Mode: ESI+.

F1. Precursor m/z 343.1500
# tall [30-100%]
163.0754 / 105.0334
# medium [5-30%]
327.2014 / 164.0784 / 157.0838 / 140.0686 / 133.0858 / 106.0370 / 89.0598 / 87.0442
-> Small ions: 89.0598 C4H9O2+, 87.0442 C4H7O2+. Possible markers: 89.0598 (polyethylene glycol unit). Formula candidates: C15H23N2O7+ (78% of fragment height). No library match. It comes off at 47 s.

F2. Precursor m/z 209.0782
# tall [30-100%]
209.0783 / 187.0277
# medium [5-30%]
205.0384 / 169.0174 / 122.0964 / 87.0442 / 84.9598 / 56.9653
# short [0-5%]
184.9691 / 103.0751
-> Ion formula C9H14NaO4+; adduct and structure open. Another ion of the same compound would help confirm this. It comes off at 47 s.

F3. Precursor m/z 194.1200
# tall [30-100%]
194.1175 [precursor] / 135.0440 [C8H7O2+ loss of C3H9N] / 89.0598
# medium [5-30%]
149.0964 [C10H13O+ loss of CH3NO] / 149.0120 / 135.0806 [C9H11O+ loss of C2H5NO] / 133.0859 / 107.0856 [C8H11+ loss of C3H5NO2] / 87.0442 [C4H7O2+] / 58.0656 [C3H8N+]
-> Likely formula C11H15NO2 ([M+H]+, ion C11H16NO2+). It comes off at 48 s.

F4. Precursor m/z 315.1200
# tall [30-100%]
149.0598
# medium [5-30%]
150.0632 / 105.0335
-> No confident formula. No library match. It comes off at 49 s.

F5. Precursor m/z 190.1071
# tall [30-100%]
167.9771 / 139.9822 / 139.0866 / 137.0596 [C8H9O2+ loss of 2 H2O + NH3] / 128.1070 / 115.0390 [C5H7O3+ loss of C3H9NO] / 113.0596 [C6H9O2+ loss of C2H7NO2] / 111.0806 [C7H11O+ loss of CH5NO3] / 95.0491 [C6H7O+ loss of C2H9NO3] / 85.0650 [C5H9O+]
-> Ion formula C8H16NO4+; adduct and structure open. It comes off at 50 s.

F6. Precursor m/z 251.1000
# tall [30-100%]
251.1010 [precursor]
# medium [5-30%]
215.1279 / 209.0785 [C9H14NaO4+ loss of CH2N2] / 197.1173 / 155.1066 [C9H15O2+ loss of CHN2NaO2] / 127.1115 [C8H15O+] / 104.1070 [C5H14NO+] / 81.0701 [C6H9+]
# short [0-5%]
109.0651 [C7H9O+] / 71.0496 [C4H7O+]
-> Likely formula C10H16N2O4 ([M+Na]+, ion C10H16N2NaO4+). Another ion of the same compound would help confirm this. It comes off at 50 s.

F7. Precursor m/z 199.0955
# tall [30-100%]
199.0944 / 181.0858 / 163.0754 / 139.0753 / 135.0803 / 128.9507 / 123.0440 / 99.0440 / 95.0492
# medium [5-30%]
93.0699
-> Neutral losses: H2O to 181.0858, 2 H2O to 163.0754, C2H4O2 to 139.0753, CH2O2 + H2O to 135.0803. Small ions: 93.0699 C7H9+. No confident formula. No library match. It comes off at 51 s.

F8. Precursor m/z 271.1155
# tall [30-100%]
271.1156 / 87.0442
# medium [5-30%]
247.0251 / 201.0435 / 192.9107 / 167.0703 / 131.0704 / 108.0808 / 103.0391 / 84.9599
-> Small ions: 108.0808 C7H10N+, 103.0391 C4H7O3+, 87.0442 C4H7O2+. No confident formula. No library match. It comes off at 52 s.

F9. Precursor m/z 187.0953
# tall [30-100%]
169.0859 [C9H13O3+ loss of H2O] / 141.0910 [C8H13O2+ loss of CH2O2] / 127.0753 [C7H11O2+ loss of C2H4O2] / 126.0913 / 123.0804 / 109.0648 [C7H9O+ loss of C2H6O3] / 99.0805 [C6H11O+ loss of C3H4O3] / 81.0701 [C6H9+]
# medium [5-30%]
187.0945 [precursor] / 95.0855 [C7H11+ loss of C2H4O4]
-> Likely formula C9H14O4 ([M+H]+, ion C9H15O4+). This scan alone may not settle the call. It comes off at 52 s.

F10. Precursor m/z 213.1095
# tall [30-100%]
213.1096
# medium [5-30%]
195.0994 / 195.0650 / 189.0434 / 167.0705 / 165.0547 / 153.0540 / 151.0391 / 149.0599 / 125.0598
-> Tentative composition C9H18NaO4+. The call may need more than this one scan. It comes off at 52 s.

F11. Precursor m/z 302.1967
# tall [30-100%]
302.1955 [precursor] / 123.1166 [C9H15+] / 102.0914 [C5H12NO+]
# medium [5-30%]
207.0541 / 191.0228 / 189.0436 / 151.0388 [C8H7O3+] / 137.0598 [C8H9O2+] / 89.0597 [C4H9O2+] / 89.0233 [C3H5O3+]
-> Likely formula C15H27NO5 ([M+H]+, ion C15H28NO5+). This scan alone may not settle the call. It comes off at 52 s.
Possible structures for C15H27NO5 [M+H]+ (probability): CC1(C)CC(OC(=O)CCC(=O)O)CC(C)(C)N1CCO, p=0.42; CCON1C(C)(C)CC(OC(=O)CCC(=O)O)CC1(C)C, p=0.03; none of these, p=0.55

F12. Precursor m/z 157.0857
# tall [30-100%]
125.0025 / 97.0648 [C6H9O+ loss of C2H4O2]
# medium [5-30%]
157.0858 [precursor] / 139.0753 [C8H11O2+ loss of H2O] / 111.0805 [C7H11O+ loss of CH2O2] / 106.9919 / 98.0681 / 98.0601 / 97.0076 / 55.0183 [C3H3O+]
-> Likely formula C8H12O3 ([M+H]+, ion C8H13O3+). It comes off at 55 s.
Possible structures for C8H12O3 [M+H]+ (probability): 6-(2-oxopropyl)oxan-2-one, CC(=O)CC1CCCC(=O)O1, p=0.14; 5-butanoyloxolan-2-one, CCCC(=O)C1CCC(=O)O1, p=0.08; 3-(3-oxobutyl)oxolan-2-one, CC(=O)CCC1CCOC1=O, p=0.04; none of these, p=0.74

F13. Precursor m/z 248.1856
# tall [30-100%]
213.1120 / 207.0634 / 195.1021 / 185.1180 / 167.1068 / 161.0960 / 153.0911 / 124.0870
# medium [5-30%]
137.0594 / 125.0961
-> Likely formula C12H22O4 ([M+NH4]+, ion C12H26NO4+). It comes off at 57 s.

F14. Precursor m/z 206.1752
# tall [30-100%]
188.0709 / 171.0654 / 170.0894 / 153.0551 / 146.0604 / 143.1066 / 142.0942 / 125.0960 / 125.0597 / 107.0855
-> Likely formula C10H20O3 ([M+NH4]+, ion C10H24NO3+). Much of the strong signal is not assigned to this ion. It comes off at 58 s.

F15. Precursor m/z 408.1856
# tall [30-100%]
167.0704 [C9H11O3+]
# medium [5-30%]
229.1072 [C11H17O5+] / 211.0964 [C11H15O4+] / 193.0862 [C11H13O3+] / 168.0733
-> Tentatively COc1cc(CC(O)CO)cc(OC)c1OC1OC(CO)C(O)C(O)C1O or a related isomer (C17H26O10, [M+NH4]+). It comes off at 58 s.
Possible structures for C17H26O10 [M+NH4]+ (probability): COc1cc(CC(O)CO)cc(OC)c1OC1OC(CO)C(O)C(O)C1O, p=0.53; Todatriol glucoside, COc1cc(CC(O)COC2OC(CO)C(O)C(O)C2O)cc(O)c1OC, p=0.10; COc1cc(CC(O)COC2OC(CO)C(O)C(O)C2O)cc(OC)c1O, p=0.06; none of these, p=0.31

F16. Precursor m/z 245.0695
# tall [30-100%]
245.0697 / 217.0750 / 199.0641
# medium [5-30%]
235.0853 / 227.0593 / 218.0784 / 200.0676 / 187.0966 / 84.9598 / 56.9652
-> Likely metal adduct ion. It comes off at 58 s.

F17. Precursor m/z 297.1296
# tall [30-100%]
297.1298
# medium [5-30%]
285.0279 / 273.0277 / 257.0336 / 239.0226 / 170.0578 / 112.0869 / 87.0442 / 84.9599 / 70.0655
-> Small ions: 87.0442 C4H7O2+, 70.0655 C4H8N+. Possible markers: 70.0655 (proline immonium). No confident formula. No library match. It comes off at 59 s.

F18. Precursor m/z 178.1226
# tall [30-100%]
178.1226 [precursor] / 119.0491 [C8H7O+ loss of C3H9N]
# medium [5-30%]
91.0542 [C7H7+ loss of C4H9NO] / 73.0287 / 58.0656 [C3H8N+]
# short [0-5%]
146.9614 / 135.9453 / 128.9507 / 120.0525 / 105.0335 [C7H5O+ loss of C4H11N]
-> Likely formula C11H16NO ([M]+, ion C11H16NO+). It comes off at 59 s.
Possible structures for C11H16NO [M]+ (probability): trimethyl(phenacyl)azanium, C[N+](C)(C)CC(=O)c1ccccc1, p=0.52; none of these, p=0.48

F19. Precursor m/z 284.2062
# tall [30-100%]
239.1490 [C10H23O6+ loss of C2H7N] / 133.0859 [C6H13O3+] / 89.0598 [C4H9O2+]
# medium [5-30%]
242.9951 / 240.1517 / 223.0939 / 177.1126 / 151.0965 [C6H15O4+] / 73.0287 [C3H5O2+] / 70.0654
-> [M+NH4]+ of C12H26O6; best candidate, uncertain: 3,6,9,12,15-Pentaoxaheptadecan-1-ol, CCOCCOCCOCCOCCOCCO. Class: Organooxygen compounds. It comes off at 59 s.
Possible structures for C12H26O6 [M+NH4]+ (probability): 3,6,9,12,15-Pentaoxaheptadecan-1-ol, CCOCCOCCOCCOCCOCCO, p=0.54; none of these, p=0.46

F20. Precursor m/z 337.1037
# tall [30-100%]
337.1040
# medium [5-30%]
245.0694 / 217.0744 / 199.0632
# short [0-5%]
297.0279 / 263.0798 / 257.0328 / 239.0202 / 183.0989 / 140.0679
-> Tentative composition C18H18NaO5+. This scan alone may not settle the call. It comes off at 59 s.

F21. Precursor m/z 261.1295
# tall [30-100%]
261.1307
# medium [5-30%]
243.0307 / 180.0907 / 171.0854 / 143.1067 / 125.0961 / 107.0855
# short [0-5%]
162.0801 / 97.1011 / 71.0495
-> Tentative composition C10H22NaO6+. Another ion of the same compound would help confirm this. It comes off at 60 s.

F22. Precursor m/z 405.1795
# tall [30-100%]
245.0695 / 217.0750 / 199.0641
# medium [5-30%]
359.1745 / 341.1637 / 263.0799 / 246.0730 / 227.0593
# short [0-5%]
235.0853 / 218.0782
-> Formula candidates: C16H29N4O6S+ (93% of fragment height). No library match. It comes off at 60 s.

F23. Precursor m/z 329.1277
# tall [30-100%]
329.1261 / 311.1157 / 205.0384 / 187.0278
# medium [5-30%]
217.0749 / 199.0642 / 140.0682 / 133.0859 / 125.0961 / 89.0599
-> Small ions: 89.0599 C4H9O2+. Possible markers: 89.0599 (polyethylene glycol unit). No confident formula. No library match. It comes off at 60 s.

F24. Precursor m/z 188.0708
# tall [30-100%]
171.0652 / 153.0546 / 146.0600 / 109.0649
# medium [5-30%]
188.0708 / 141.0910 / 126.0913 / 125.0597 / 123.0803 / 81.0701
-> Tentative composition C11H10NO2+. Much of the strong signal is not assigned to this ion. It comes off at 62 s.

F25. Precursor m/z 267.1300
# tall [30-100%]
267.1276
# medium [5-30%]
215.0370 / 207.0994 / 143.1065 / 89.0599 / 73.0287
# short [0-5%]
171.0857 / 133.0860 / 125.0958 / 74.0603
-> Small ions: 89.0599 C4H9O2+, 74.0603 C3H8NO+, 73.0287 C3H5O2+. Possible markers: 89.0599 (polyethylene glycol unit). Formula candidates: C8H19N4O6+ (55% of fragment height). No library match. It comes off at 62 s.

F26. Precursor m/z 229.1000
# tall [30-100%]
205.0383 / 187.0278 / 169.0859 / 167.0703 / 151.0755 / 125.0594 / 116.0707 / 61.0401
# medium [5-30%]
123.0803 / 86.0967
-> Small ions: 116.0707 C5H10NO2+, 86.0967 C5H12N+. Possible markers: 86.0967 (leucine or isoleucine immonium). No confident formula. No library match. It comes off at 63 s.

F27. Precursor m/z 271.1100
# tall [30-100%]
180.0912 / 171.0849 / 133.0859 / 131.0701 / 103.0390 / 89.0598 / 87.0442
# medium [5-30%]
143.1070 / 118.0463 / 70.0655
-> Small ions: 103.0390 C4H7O3+, 89.0598 C4H9O2+, 87.0442 C4H7O2+, 70.0655 C4H8N+. Possible markers: 89.0598 (polyethylene glycol unit), 70.0655 (proline immonium). Formula candidates: C12H19N2O3S+ (72% of fragment height). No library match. It comes off at 63 s.

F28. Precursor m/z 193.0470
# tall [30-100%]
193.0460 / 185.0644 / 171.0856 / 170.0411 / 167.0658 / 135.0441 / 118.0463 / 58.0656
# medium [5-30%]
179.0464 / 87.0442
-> Ion formula C8H10NaO4+; adduct and structure open. Another ion of the same compound would help confirm this. Much of the strong signal is not assigned to this ion. It comes off at 63 s.

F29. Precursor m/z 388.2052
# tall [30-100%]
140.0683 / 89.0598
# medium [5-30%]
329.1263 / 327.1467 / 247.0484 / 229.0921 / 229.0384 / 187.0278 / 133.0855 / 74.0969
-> Small ions: 89.0598 C4H9O2+, 74.0969 C4H12N+. Possible markers: 89.0598 (polyethylene glycol unit). No confident formula. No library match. It comes off at 64 s.

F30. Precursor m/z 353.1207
# tall [30-100%]
353.1208 [precursor] / 183.0990 [C8H16NaO3+]
# medium [5-30%]
140.0679
# short [0-5%]
305.7509 / 297.9745 / 192.0374
-> Tentative composition C15H22NaO8+. This scan alone may not settle the call. It comes off at 64 s.

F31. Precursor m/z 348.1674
# tall [30-100%]
151.0754 [C9H11O2+]
# medium [5-30%]
169.0857 [C9H13O3+] / 152.0788 / 85.0285 [C4H5O2+]
# short [0-5%]
205.0813 / 145.0495 [C6H9O4+]
-> Tentative composition C15H26NO8+. This scan alone may not settle the call. It comes off at 65 s.

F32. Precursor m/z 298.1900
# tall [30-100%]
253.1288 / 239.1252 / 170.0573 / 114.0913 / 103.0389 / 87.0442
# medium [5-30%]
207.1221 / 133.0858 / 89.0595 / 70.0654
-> Small ions: 89.0595 C4H9O2+, 87.0442 C4H7O2+, 70.0654 C4H8N+. Possible markers: 89.0595 (polyethylene glycol unit), 70.0654 (proline immonium). No confident formula. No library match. It comes off at 65 s.

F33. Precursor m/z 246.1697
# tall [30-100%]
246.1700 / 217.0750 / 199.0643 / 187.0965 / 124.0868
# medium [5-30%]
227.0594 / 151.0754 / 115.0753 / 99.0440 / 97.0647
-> Likely formula C12H24NO4 ([M]+, ion C12H24NO4+). It comes off at 67 s.

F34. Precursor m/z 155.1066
# tall [30-100%]
155.1067 [precursor] / 113.9637 / 112.0758 / 109.0648 [C7H9O+ loss of C2H6O] / 99.0441 [C5H7O2+ loss of C4H8] / 97.0648 [C6H9O+ loss of C3H6O] / 95.0855 [C7H11+ loss of C2H4O2] / 95.0492 [C6H7O+ loss of C3H8O] / 81.0701 [C6H9+ loss of C3H6O2] / 72.9374
-> Likely formula C9H14O2 ([M+H]+, ion C9H15O2+). It comes off at 67 s.

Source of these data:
Sample origin: Homo sapiens
Instrument: Q Exactive
Study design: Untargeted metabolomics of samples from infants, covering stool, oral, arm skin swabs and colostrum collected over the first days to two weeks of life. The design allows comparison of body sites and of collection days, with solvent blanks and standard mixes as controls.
Sample: extract: ethanol-water (9:1); time: day 4; method: C18 reverse phase, positive ESI, Q Exactive; material: oral cavity swab
Accession: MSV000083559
